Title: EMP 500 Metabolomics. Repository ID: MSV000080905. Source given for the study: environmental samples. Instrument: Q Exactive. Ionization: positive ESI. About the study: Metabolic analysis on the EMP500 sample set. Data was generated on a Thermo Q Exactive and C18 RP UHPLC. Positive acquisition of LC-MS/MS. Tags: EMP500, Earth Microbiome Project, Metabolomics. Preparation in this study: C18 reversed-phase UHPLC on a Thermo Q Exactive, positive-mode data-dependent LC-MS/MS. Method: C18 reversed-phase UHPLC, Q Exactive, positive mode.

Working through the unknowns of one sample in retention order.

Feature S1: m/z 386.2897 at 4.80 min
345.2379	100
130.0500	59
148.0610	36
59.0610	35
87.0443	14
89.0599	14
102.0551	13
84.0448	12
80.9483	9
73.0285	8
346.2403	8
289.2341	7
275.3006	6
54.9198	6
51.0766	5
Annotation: Main product ions: 148.0610 C5H10NO4+, 130.0500 C5H8NO3+. Composition C21H40NO5+; not identified further. Likely class: Carboxylic acids and derivatives.

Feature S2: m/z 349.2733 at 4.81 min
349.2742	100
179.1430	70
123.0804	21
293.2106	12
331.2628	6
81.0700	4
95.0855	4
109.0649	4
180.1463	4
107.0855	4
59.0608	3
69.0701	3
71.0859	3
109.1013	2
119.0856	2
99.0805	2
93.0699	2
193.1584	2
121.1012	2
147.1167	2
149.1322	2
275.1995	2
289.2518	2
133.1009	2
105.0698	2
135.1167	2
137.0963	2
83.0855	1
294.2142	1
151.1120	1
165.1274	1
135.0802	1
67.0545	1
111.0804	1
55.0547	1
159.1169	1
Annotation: Losses from the precursor: C4H8 to 293.2106. [M+H]+ of C22H36O3; a weak lead is 12,15-Epoxy-13,14-dimethyleicosa-10,12,14-trienoic acid, CCCCCc1oc(C=CCCCCCCCCC(=O)O)c(C)c1C or something close to it.
Structure candidates for C22H36O3 [M+H]+, most likely first: 12,15-Epoxy-13,14-dimethyleicosa-10,12,14-trienoic acid, CCCCCc1oc(C=CCCCCCCCCC(=O)O)c(C)c1C, p=0.53; none of these, p=0.47

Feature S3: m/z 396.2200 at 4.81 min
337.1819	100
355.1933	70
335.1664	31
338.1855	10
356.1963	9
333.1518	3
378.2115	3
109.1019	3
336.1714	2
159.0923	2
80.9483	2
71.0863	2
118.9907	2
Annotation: Ranked ion formulas (unconfirmed): C21H34NO4S+, score 0.90. Top candidate: [M+H]+ of C21H33NO4S.

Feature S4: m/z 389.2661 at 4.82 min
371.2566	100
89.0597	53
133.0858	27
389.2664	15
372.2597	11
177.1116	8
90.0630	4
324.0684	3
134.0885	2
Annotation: Losses from the precursor: H2O to 371.2566. C22H38NaO4+; most likely C22H38O4 as [M+Na]+. No structure assigned. This scan alone may not settle the call.
Structure candidates for C22H38O4 [M+Na]+, most likely first: C=CC(O)(CC=CC1C(O)CC(=O)C1CCCCCCCO)CCCC, p=0.18; CCCCCC(O)C=CC1C(CCCCCCC(=O)O)=C(CC)CC1O, p=0.06; 7-[2-(3-hydroxydec-1-enyl)-5-oxocyclopentyl]heptanoic acid, CCCCCCCC(O)C=CC1CCC(=O)C1CCCCCCC(=O)O, p=0.05; CCCCC(C)(O)CC=CC1C(O)CC(=O)C1CCCCCCC(C)=O, p=0.04; none of these, p=0.67

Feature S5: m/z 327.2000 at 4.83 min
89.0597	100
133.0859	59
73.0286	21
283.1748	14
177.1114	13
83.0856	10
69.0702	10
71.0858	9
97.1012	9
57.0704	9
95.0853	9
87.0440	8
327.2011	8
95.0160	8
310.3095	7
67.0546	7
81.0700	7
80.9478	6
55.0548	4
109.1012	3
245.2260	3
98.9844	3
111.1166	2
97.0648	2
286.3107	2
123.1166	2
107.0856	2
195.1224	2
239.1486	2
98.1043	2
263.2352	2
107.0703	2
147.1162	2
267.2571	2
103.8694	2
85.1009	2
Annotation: Fragments: 133.0859 C6H13O3+, 89.0597 C4H9O2+. [M+H]+ of C14H30O8, probably heptaethylene glycol, OCCOCCOCCOCCOCCOCCOCCO.
Structure candidates for C14H30O8 [M+H]+, most likely first: heptaethylene glycol, OCCOCCOCCOCCOCCOCCOCCO, p=0.70; none of these, p=0.30

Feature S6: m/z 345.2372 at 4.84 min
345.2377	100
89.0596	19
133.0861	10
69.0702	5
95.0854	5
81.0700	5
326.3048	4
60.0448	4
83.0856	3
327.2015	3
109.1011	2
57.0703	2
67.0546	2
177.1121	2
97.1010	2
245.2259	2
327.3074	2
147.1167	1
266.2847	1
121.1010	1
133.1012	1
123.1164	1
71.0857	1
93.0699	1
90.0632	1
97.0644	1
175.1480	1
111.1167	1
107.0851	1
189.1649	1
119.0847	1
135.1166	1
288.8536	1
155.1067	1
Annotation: Ion formula probably C17H33N2O5+. The call may need more than this one scan.

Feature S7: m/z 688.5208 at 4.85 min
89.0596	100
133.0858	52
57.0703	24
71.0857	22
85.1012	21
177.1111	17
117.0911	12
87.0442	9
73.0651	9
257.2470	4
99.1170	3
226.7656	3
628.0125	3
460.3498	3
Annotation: [M+NH4]+ of C34H70O12; a weak lead is CCCCCCCCCCCCOCCOCCOCCOCCOCCOCCOCCOCCOCCOCCOCCO or something close to it. Likely class: Organooxygen compounds.
Structure candidates for C34H70O12 [M+NH4]+, most likely first: CCCCCCCCCCCCOCCOCCOCCOCCOCCOCCOCCOCCOCCOCCOCCO, p=0.57; none of these, p=0.43

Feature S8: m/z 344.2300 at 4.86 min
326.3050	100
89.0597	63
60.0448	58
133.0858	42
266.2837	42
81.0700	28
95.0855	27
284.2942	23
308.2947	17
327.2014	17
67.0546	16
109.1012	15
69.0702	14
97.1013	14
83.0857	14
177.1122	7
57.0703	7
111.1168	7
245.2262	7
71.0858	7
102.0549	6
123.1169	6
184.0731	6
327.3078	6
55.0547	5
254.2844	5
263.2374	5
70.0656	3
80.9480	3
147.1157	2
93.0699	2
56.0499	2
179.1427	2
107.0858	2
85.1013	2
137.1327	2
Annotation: Small ions: 95.0855 C7H11+, 89.0597 C4H9O2+, 81.0700 C6H9+, 67.0546 C5H7+, 60.0448 C2H6NO+.

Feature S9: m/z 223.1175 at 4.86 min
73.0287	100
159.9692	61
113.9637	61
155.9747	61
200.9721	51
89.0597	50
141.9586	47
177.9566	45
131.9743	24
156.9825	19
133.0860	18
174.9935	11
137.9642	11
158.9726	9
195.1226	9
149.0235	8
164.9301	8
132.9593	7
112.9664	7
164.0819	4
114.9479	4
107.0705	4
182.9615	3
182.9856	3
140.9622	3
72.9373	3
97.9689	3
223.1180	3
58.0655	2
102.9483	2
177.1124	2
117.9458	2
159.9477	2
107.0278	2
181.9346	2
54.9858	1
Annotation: [M+H]+ of C9H18O6; best candidate, uncertain: 2-[2-[2-(2-hydroxyethoxy)ethoxy]ethoxy]ethyl formate, O=COCCOCCOCCOCCO. Much of the strong signal is not assigned to this ion.

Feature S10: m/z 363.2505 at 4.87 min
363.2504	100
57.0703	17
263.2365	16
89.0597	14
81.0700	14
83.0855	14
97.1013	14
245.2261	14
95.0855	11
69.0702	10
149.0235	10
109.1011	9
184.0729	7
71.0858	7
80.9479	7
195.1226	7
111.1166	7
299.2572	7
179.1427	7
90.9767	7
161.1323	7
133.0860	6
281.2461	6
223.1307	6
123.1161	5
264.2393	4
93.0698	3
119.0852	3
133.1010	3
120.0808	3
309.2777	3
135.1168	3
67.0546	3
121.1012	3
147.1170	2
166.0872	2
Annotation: Small ions: 97.1013 C7H13+, 89.0597 C4H9O2+, 83.0855 C6H11+, 81.0700 C6H9+, 57.0703 C4H9+.

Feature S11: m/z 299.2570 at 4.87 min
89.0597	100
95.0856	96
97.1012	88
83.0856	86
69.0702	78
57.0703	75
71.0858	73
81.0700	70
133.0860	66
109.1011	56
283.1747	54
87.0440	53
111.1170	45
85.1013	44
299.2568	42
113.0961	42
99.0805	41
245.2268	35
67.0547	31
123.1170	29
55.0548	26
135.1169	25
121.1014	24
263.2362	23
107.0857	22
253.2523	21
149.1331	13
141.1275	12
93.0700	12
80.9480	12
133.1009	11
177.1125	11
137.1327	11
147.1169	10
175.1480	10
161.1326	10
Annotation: Losses from the precursor: 2 H2O to 263.2362, CH2O2 to 253.2523, 3 H2O to 245.2268. C18H35O3+; most likely C18H34O3 as [M+H]+. No structure assigned.

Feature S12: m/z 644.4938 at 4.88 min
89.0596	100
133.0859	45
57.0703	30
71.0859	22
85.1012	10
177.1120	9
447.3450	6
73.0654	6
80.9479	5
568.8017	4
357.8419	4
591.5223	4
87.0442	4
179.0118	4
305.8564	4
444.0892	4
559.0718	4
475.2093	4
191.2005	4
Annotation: [M+NH4]+ of C32H66O11; a weak lead is CCCCCCCCCCCCOCCOCCOCCOCCOCCOCCOCCOCCOCCOCCO or something close to it.
Structure candidates for C32H66O11 [M+NH4]+, most likely first: CCCCCCCCCCCCOCCOCCOCCOCCOCCOCCOCCOCCOCCOCCO, p=0.51; none of these, p=0.49

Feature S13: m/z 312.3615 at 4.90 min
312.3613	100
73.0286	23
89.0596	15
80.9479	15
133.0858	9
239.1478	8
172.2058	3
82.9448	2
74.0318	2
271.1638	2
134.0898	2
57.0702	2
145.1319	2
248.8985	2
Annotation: Small ions: 172.2058 C11H26N+, 89.0596 C4H9O2+, 73.0286 C3H5O2+, 57.0702 C4H9+.

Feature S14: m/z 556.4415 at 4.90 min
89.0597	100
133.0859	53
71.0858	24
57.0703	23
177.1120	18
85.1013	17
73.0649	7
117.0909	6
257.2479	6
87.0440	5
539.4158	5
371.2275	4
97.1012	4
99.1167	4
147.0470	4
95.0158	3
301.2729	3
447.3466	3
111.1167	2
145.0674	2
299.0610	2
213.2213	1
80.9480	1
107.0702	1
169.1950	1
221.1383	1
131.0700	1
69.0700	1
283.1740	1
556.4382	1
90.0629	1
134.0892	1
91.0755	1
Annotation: Likely Octaethylene glycol monododecyl ether, CCCCCCCCCCCCOCCOCCOCCOCCOCCOCCOCCOCCO or a close isomer (C28H58O9, [M+NH4]+). Likely class: Organooxygen compounds.
Structure candidates for C28H58O9 [M+NH4]+, most likely first: Octaethylene glycol monododecyl ether, CCCCCCCCCCCCOCCOCCOCCOCCOCCOCCOCCOCCO, p=0.74; none of these, p=0.26

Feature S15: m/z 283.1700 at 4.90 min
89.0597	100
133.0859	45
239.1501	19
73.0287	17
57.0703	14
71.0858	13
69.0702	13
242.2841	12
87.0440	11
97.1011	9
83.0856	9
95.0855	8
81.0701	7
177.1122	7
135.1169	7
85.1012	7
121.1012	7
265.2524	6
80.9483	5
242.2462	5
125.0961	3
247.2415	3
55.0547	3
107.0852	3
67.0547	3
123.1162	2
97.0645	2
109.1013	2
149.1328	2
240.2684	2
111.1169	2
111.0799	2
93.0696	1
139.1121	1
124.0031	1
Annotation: Small ions: 133.0859 C6H13O3+, 89.0597 C4H9O2+, 73.0287 C3H5O2+, 71.0858 C5H11+, 57.0703 C4H9+.

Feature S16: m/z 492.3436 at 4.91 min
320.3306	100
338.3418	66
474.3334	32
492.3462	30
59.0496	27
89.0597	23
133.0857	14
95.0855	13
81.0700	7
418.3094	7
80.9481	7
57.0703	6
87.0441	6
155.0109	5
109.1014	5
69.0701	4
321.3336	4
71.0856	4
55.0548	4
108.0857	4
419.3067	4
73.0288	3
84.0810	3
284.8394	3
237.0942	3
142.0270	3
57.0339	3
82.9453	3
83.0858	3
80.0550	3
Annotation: Losses from the precursor: H2O to 474.3334. Probably LPE O-20:2, C25H50NO6P, as [M+H]+.
